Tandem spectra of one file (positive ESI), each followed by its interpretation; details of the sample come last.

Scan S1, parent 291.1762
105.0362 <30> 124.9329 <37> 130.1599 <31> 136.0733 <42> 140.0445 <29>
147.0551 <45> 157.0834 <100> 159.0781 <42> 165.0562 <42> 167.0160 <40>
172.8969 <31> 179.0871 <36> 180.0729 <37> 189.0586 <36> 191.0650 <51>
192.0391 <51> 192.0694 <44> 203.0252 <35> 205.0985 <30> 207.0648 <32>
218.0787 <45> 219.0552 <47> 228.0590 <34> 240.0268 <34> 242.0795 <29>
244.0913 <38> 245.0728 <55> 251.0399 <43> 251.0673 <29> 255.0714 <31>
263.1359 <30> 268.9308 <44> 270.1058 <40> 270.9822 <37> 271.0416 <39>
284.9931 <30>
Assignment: Low-mass fragments fit 140.0445 C5H6N3O2+, 130.1599 C8H20N+. tR 1.7 min.

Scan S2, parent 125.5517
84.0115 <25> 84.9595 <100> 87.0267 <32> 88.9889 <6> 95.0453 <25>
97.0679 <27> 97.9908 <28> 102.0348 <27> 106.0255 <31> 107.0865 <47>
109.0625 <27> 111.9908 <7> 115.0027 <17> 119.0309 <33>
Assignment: No confident match or formula. tR 1.2 min.

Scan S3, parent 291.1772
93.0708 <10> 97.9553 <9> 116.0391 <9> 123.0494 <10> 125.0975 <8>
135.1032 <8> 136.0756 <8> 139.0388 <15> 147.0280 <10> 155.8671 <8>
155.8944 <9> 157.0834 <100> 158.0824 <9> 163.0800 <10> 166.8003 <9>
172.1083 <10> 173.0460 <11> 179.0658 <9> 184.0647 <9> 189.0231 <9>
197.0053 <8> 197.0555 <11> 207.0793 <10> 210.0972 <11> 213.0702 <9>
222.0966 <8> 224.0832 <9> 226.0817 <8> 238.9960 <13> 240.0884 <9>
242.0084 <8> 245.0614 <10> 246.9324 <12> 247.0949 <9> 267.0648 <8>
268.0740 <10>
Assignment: Low-mass fragments fit 125.0975 C8H13O+, 93.0708 C7H9+. tR 1.2 min.

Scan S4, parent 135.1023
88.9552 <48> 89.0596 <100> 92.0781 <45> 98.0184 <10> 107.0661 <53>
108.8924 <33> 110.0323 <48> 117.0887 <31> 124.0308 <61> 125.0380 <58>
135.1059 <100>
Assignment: Precursor loses C2H6O to 89.0596. Low-mass fragments fit 89.0596 C4H9O2+. tR 1.9 min.

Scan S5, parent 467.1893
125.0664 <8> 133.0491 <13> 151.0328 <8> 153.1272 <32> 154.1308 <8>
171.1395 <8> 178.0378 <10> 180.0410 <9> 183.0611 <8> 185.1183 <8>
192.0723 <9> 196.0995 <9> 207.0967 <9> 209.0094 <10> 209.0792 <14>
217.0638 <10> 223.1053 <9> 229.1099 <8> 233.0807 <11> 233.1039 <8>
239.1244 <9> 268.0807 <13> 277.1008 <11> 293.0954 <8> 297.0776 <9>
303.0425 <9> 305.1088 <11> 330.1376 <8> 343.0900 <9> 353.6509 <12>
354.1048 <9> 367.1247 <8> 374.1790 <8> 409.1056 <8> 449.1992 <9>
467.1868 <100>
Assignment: Best ion formula, uncertain: C21H32NaO10+. Another ion of the same compound would help confirm this. tR 2.6 min.

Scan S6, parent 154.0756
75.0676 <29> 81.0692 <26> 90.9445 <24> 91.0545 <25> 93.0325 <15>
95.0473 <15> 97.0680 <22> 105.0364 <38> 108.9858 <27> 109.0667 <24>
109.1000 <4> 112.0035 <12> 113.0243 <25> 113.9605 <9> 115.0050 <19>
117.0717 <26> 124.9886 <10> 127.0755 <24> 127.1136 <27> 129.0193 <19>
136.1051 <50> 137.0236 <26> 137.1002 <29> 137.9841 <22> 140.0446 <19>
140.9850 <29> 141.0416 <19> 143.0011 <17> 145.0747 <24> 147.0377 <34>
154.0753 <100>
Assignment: Low-mass fragments fit 91.0545 C7H7+. tR 1.2 min.

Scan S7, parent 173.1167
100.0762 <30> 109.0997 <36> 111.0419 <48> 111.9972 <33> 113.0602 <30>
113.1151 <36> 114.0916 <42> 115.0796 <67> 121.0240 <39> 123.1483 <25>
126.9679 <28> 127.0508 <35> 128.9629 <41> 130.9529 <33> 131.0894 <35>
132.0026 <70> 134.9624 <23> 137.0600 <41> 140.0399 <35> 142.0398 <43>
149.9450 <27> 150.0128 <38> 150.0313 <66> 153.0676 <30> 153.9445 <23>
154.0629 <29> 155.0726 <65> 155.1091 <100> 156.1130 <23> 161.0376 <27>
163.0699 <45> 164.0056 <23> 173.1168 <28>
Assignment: Best ion formula, uncertain: C9H17O3+. A better scan would help confirm this. Much of the strong signal is not assigned to this ion. tR 1.7 min.

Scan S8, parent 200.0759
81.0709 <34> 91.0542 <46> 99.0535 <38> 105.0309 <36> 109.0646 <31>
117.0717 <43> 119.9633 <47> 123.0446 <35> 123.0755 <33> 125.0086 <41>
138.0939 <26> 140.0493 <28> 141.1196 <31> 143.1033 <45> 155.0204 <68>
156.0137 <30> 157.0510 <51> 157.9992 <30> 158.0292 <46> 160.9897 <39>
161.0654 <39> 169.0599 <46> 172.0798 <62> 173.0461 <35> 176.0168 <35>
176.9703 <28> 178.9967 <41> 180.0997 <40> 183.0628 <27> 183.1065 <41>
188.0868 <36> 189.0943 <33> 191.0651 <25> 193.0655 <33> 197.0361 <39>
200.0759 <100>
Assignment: Best ion formula, uncertain: C9H14NO2S+. A better scan would help confirm this. Much of the strong signal is not assigned to this ion. tR 1.6 min.

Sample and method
Source: Homo sapiens
Mass spectrometer: maXis (Bruker Daltonics maXis series)
Preparation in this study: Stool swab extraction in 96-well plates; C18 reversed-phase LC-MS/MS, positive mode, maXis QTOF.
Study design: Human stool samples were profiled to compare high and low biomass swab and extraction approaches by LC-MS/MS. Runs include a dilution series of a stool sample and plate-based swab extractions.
Run details: material: human stool
Title: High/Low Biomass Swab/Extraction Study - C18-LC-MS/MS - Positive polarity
Tags: HighBiomass, LowBiomass
Accession: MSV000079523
